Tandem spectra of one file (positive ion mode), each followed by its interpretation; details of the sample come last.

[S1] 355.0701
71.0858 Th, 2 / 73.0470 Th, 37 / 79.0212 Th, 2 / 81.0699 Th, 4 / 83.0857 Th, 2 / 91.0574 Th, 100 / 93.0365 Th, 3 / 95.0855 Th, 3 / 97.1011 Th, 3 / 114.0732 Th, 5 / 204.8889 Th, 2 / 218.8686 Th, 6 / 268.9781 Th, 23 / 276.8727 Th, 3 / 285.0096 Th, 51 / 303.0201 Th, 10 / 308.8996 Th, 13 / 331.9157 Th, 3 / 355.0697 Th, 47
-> Likely siloxane background ion. Retention time: 11.9 min.

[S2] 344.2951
79.0543 Th, 12 "C6H7+" / 81.0337 Th, 3 "C5H5O+" / 81.0699 Th, 7 "C6H9+" / 84.0808 Th, 11 "C5H10N+" / 86.0965 Th, 27 "C5H12N+" / 91.0540 Th, 8 "C7H7+" / 93.0700 Th, 9 "C7H9+" / 95.0852 Th, 7 "C7H11+" / 105.0698 Th, 5 "C8H9+" / 107.0489 Th, 3 "C7H7O+" / 107.0855 Th, 6 "C8H11+" / 109.1011 Th, 2 "C8H13+" / 112.0756 Th, 58 "C6H10NO+" / 117.0698 Th, 3 "C9H9+" / 119.0854 Th, 5 "C9H11+" / 121.1010 Th, 4 "C9H13+" / 133.0639 Th, 2 "C9H9O+" / 133.1010 Th, 3 "C10H13+" / 135.1160 Th, 2 / 137.1322 Th, 2 / 138.0911 Th, 6 "C8H12NO+" / 140.1068 Th, 7 "C8H14NO+" / 161.1326 Th, 2 / 192.1371 Th, 2 / 209.8759 Th, 2 / 269.8947 Th, 2 / 292.2709 Th, 2 / 297.8932 Th, 5 / 344.2945 Th, 100 "C23H38NO+ (precursor)"
-> Likely the lipid FA 18:4 amide of piperidine (C23H37NO, [M+H]+). Retention time: 12.0 min.

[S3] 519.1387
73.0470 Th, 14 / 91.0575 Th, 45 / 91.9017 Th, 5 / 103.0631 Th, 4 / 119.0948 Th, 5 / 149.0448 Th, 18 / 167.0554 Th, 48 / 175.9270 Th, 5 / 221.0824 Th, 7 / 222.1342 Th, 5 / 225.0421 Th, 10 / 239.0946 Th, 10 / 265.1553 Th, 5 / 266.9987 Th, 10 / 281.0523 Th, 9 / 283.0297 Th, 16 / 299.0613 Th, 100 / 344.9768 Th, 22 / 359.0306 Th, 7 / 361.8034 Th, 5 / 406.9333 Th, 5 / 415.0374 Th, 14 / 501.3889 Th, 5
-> Likely siloxane background ion. Retention time: 12.0 min.

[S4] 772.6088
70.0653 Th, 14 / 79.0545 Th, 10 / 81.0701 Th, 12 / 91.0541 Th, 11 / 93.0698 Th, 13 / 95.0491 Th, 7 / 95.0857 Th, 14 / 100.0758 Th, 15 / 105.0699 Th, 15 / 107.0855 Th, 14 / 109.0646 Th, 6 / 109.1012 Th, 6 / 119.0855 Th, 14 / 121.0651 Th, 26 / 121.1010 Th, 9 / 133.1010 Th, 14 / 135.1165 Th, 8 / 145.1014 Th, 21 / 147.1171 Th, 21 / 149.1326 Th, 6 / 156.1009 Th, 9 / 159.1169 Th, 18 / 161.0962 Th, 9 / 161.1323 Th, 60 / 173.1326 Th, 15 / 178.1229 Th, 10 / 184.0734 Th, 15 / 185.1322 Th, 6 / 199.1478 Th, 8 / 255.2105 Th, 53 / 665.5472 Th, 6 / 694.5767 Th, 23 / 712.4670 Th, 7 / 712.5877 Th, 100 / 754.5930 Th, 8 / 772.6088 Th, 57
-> Precursor loses C2H4O2 to 712.5877. Low-mass fragments fit 173.1326 C13H17+, 161.1323 C12H17+, 159.1169 C12H15+, 149.1326 C11H17+, 147.1171 C11H15+, 145.1014 C11H13+, 135.1165 C10H15+, 133.1010 C10H13+, 121.1010 C9H13+, 121.0651 C8H9O+, 119.0855 C9H11+, 109.1012 C8H13+, 109.0646 C7H9O+, 107.0855 C8H11+, 105.0699 C8H9+, 100.0758 C5H10NO+, 95.0857 C7H11+, 95.0491 C6H7O+, 93.0698 C7H9+, 91.0541 C7H7+, 81.0701 C6H9+, 79.0545 C6H7+, 70.0653 C4H8N+. Retention time: 12.0 min.

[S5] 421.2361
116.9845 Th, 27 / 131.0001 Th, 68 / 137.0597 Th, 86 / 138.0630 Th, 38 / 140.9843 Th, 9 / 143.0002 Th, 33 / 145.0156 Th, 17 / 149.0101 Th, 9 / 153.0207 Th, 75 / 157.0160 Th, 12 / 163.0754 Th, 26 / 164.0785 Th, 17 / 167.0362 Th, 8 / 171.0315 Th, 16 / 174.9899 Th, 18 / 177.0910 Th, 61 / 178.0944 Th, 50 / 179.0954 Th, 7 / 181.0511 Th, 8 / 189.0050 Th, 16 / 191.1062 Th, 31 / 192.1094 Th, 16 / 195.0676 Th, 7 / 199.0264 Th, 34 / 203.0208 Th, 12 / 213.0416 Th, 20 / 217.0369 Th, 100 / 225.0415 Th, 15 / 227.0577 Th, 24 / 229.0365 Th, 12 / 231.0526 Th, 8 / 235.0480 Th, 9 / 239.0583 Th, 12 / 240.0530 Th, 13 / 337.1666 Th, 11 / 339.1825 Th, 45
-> Low-mass fragments fit 137.0597 C8H9O2+. Retention time: 12.0 min.

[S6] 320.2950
81.0700 Th, 6 "C6H9+" / 84.0808 Th, 2 "C5H10N+" / 86.0965 Th, 20 "C5H12N+" / 95.0855 Th, 6 "C7H11+" / 112.0757 Th, 17 "C6H10NO+" / 125.1656 Th, 3 / 138.0914 Th, 5 "C8H12NO+" / 184.8887 Th, 5 / 196.1249 Th, 3 / 219.0144 Th, 2 / 320.2947 Th, 100 "C21H38NO+ (precursor)"
-> A weak lead: FA 16:2 amide of piperidine, C21H37NO, [M+H]+. Retention time: 12.2 min.

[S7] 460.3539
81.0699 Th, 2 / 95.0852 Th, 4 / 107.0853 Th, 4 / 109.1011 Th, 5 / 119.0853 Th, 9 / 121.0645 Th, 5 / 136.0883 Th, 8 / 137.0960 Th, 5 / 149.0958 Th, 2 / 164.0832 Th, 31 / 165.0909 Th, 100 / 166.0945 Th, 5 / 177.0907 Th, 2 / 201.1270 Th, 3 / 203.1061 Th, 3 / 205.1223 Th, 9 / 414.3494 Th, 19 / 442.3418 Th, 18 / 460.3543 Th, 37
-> Precursor loses CH2O2 to 414.3494. Tentative formulas, best first: C27H46N3O3+ 0.84; C25H51NO4P+ 0.15. Top candidate: [M+H]+ of C27H45N3O3. Under C27H46N3O3+: assigned ions: 442.3418 C27H44N3O2+, 205.1223 C13H17O2+, 165.0909 C10H13O2+, 137.0960 C9H13O+, 121.0645 C8H9O+, 119.0853 C9H11+, 109.1011 C8H13+, 95.0852 C7H11+. Retention time: 12.2 min.

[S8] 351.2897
71.0859 Th, 2 "C5H11+" / 79.0543 Th, 3 "C6H7+" / 81.0700 Th, 10 "C6H9+" / 83.0857 Th, 6 "C6H11+" / 91.0537 Th, 1 "C7H7+" / 93.0699 Th, 7 "C7H9+" / 95.0854 Th, 12 "C7H11+" / 97.0647 Th, 3 "C6H9O+" / 97.1011 Th, 2 "C7H13+" / 105.0698 Th, 2 "C8H9+" / 107.0854 Th, 14 "C8H11+" / 109.0648 Th, 3 "C7H9O+" / 109.1010 Th, 6 "C8H13+" / 111.0804 Th, 3 "C7H11O+" / 119.0853 Th, 6 "C9H11+" / 121.1011 Th, 8 "C9H13+" / 123.0802 Th, 3 "C8H11O+" / 123.1168 Th, 3 "C9H15+" / 131.0849 Th, 1 "C10H11+" / 133.1012 Th, 2 "C10H13+" / 135.1167 Th, 3 "C10H15+" / 137.1321 Th, 2 "C10H17+" / 147.1165 Th, 2 "C11H15+" / 149.1322 Th, 3 "C11H17+" / 161.1322 Th, 2 "C12H17+" / 163.1481 Th, 3 "C12H19+" / 167.1434 Th, 5 "C11H19O+" / 177.1642 Th, 2 "C13H21+" / 179.1427 Th, 4 "C12H19O+" / 181.1592 Th, 1 "C12H21O+" / 277.2157 Th, 2 "C18H29O2+ loss of C4H10O" / 305.2848 Th, 2 "C21H37O+ loss of CH2O2" / 310.3094 Th, 2 / 333.2790 Th, 14 "C22H37O2+ loss of H2O" / 333.3180 Th, 1 / 351.2893 Th, 100 "C22H39O3+ (precursor)"
-> [M+H]+ of C22H38O3; a weak lead is 3,4-Dimethyl-5-pentyl-2-furanundecanoic acid, CCCCCc1oc(CCCCCCCCCCC(=O)O)c(C)c1C or something close to it. Retention time: 12.2 min.
Ranked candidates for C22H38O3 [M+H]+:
- 3,4-Dimethyl-5-pentyl-2-furanundecanoic acid, CCCCCc1oc(CCCCCCCCCCC(=O)O)c(C)c1C: 0.41
- not listed: 0.59

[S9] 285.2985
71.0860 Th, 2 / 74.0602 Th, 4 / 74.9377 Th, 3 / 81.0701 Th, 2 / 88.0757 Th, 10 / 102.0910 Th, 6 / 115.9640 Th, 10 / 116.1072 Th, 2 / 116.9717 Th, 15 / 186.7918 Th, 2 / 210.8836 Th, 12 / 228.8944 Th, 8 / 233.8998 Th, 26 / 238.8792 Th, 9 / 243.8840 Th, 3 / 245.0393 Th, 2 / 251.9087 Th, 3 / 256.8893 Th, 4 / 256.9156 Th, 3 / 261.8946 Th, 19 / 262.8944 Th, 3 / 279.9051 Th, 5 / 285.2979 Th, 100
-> Low-mass fragments fit 81.0701 C6H9+, 74.0602 C3H8NO+, 71.0860 C5H11+. Retention time: 12.2 min.

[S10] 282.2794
71.0857 Th, 18 "C5H11+" / 79.0545 Th, 5 "C6H7+" / 81.0700 Th, 25 "C6H9+" / 83.0493 Th, 4 "C5H7O+" / 83.0857 Th, 46 "C6H11+" / 85.1013 Th, 8 "C6H13+" / 86.0601 Th, 8 "C4H8NO+" / 93.0698 Th, 10 "C7H9+" / 95.0855 Th, 31 "C7H11+" / 97.0648 Th, 15 "C6H9O+" / 97.1012 Th, 40 "C7H13+" / 100.0755 Th, 15 "C5H10NO+" / 107.0856 Th, 14 "C8H11+" / 109.1012 Th, 22 "C8H13+" / 111.0805 Th, 11 "C7H11O+" / 111.1169 Th, 20 "C8H15+" / 114.0913 Th, 11 "C6H12NO+" / 121.1010 Th, 18 "C9H13+" / 123.1163 Th, 7 "C9H15+" / 125.0962 Th, 10 "C8H13O+" / 128.1067 Th, 10 "C7H14NO+" / 135.1168 Th, 26 "C10H15+" / 137.1327 Th, 4 "C10H17+" / 139.1111 Th, 7 "C9H15O+" / 142.1219 Th, 6 "C8H16NO+" / 149.1321 Th, 13 "C11H17+" / 151.1487 Th, 5 "C11H19+" / 163.1484 Th, 8 / 165.1638 Th, 6 "C12H21+" / 191.1799 Th, 8 / 207.8851 Th, 6 / 235.8816 Th, 7 / 240.2699 Th, 5 / 247.2415 Th, 30 "C18H31+ loss of H2O + NH3" / 265.2529 Th, 28 "C18H33O+ loss of NH3" / 282.2790 Th, 100 "C18H36NO+ (precursor)"
-> A weak lead: FA 18:1 amide, C18H35NO, [M+H]+. Retention time: 12.2 min.

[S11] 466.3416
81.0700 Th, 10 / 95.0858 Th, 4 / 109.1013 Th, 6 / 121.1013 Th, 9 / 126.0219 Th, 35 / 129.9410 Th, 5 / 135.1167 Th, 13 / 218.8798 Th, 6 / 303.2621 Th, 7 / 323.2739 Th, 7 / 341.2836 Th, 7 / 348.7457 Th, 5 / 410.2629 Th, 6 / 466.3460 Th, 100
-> Low-mass fragments fit 135.1167 C10H15+, 121.1013 C9H13+, 109.1013 C8H13+, 95.0858 C7H11+, 81.0700 C6H9+. Retention time: 12.2 min.

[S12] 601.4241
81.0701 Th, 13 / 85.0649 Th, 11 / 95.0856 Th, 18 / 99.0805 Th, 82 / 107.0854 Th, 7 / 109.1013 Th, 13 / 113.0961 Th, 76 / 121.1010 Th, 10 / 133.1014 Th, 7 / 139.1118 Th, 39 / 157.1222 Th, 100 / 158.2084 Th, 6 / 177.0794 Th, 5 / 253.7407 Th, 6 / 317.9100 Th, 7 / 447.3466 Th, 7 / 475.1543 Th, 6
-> Low-mass fragments fit 157.1222 C9H17O2+, 139.1118 C9H15O+, 133.1014 C10H13+, 121.1010 C9H13+, 113.0961 C7H13O+, 109.1013 C8H13+, 107.0854 C8H11+, 99.0805 C6H11O+, 95.0856 C7H11+, 85.0649 C5H9O+, 81.0701 C6H9+. Tentative formulas, best first: C40H57O4+ 0.31. Retention time: 12.3 min.

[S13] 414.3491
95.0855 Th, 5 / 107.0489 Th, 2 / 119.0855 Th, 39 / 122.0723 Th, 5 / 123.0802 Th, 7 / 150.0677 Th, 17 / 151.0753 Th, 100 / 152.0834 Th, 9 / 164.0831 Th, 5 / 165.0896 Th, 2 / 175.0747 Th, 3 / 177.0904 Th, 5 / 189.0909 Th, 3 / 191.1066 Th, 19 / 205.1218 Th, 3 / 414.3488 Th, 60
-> Low-mass fragments fit 151.0753 C9H11O2+, 123.0802 C8H11O+, 119.0855 C9H11+, 95.0855 C7H11+. Retention time: 12.3 min.

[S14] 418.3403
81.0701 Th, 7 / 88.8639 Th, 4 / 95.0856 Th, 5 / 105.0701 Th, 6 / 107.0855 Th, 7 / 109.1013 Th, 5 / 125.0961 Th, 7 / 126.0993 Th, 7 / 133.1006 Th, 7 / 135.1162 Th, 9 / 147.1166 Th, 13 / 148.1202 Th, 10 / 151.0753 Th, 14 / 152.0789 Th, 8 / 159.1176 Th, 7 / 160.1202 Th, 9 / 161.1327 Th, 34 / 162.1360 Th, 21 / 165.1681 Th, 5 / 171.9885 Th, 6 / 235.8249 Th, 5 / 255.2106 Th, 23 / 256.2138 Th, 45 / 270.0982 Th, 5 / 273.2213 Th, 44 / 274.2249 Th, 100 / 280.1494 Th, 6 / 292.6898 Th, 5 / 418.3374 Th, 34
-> The ion is C27H45O3+. The selected precursor is its M+1 isotope peak. Retention time: 12.3 min.

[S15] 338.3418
71.0858 Th, 24 "C5H11+" / 72.0810 Th, 5 "C4H10N+" / 79.0542 Th, 10 "C6H7+" / 81.0700 Th, 39 "C6H9+" / 83.0856 Th, 72 "C6H11+" / 85.1013 Th, 17 "C6H13+" / 86.0600 Th, 4 "C4H8NO+" / 93.0698 Th, 21 "C7H9+" / 95.0854 Th, 36 "C7H11+" / 97.0649 Th, 15 "C6H9O+" / 97.1012 Th, 56 "C7H13+" / 100.0755 Th, 22 "C5H10NO+" / 107.0855 Th, 19 "C8H11+" / 109.1012 Th, 30 "C8H13+" / 111.0803 Th, 15 "C7H11O+" / 111.1167 Th, 27 "C8H15+" / 114.0911 Th, 17 "C6H12NO+" / 121.1011 Th, 28 "C9H13+" / 123.1166 Th, 12 "C9H15+" / 125.0963 Th, 13 "C8H13O+" / 125.1324 Th, 9 "C9H17+" / 128.1071 Th, 11 "C7H14NO+" / 135.1167 Th, 28 "C10H15+" / 137.1321 Th, 5 "C10H17+" / 139.1115 Th, 7 "C9H15O+" / 149.1327 Th, 20 "C11H17+" / 156.1384 Th, 5 "C9H18NO+" / 163.1479 Th, 9 "C12H19+" / 170.1543 Th, 4 "C10H20NO+" / 177.1635 Th, 7 "C13H21+" / 184.1695 Th, 5 "C11H22NO+" / 191.1795 Th, 4 / 205.1950 Th, 5 / 303.3046 Th, 37 "C22H39+ loss of H2O + NH3" / 321.3150 Th, 36 "C22H41O+ loss of NH3" / 338.3415 Th, 100 "C22H44NO+ (precursor)"
-> C22H44NO+; most likely C22H43NO as [M+H]+. No structure assigned. Class: Fatty Acyls. Retention time: 12.3 min.

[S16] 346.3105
79.0545 Th, 4 "C6H7+" / 81.0700 Th, 10 "C6H9+" / 83.0860 Th, 2 "C6H11+" / 84.0809 Th, 12 "C5H10N+" / 86.0965 Th, 36 "C5H12N+" / 90.1245 Th, 1 / 90.9764 Th, 3 / 91.0542 Th, 2 / 93.0697 Th, 5 "C7H9+" / 95.0854 Th, 9 "C7H11+" / 107.0857 Th, 2 "C8H11+" / 109.1012 Th, 3 "C8H13+" / 112.0756 Th, 42 "C6H10NO+" / 121.1014 Th, 1 / 124.1116 Th, 2 "C8H14N+" / 135.1170 Th, 2 "C10H15+" / 138.0913 Th, 8 "C8H12NO+" / 161.8642 Th, 1 / 166.1230 Th, 3 "C10H16NO+" / 222.1847 Th, 2 "C14H24NO+" / 236.2013 Th, 3 "C15H26NO+" / 242.8028 Th, 2 / 299.8878 Th, 2 / 346.3101 Th, 100 "C23H40NO+ (precursor)"
-> C23H40NO+; most likely C23H39NO as [M+H]+. No structure assigned. Class: Piperidines. Retention time: 12.4 min.

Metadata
Organisms in the study include: Homo sapiens, Solanum lycopersicum
MS platform: Q Exactive
Material: mixture of extracts
Extract: 70/30 methanol/water, SPE
Method: C18-polar chromatography, positive mode, Q Exactive
Group: mixture percent fecal 1_fecal 2_tomato_serum: 0_75_0_25
Project: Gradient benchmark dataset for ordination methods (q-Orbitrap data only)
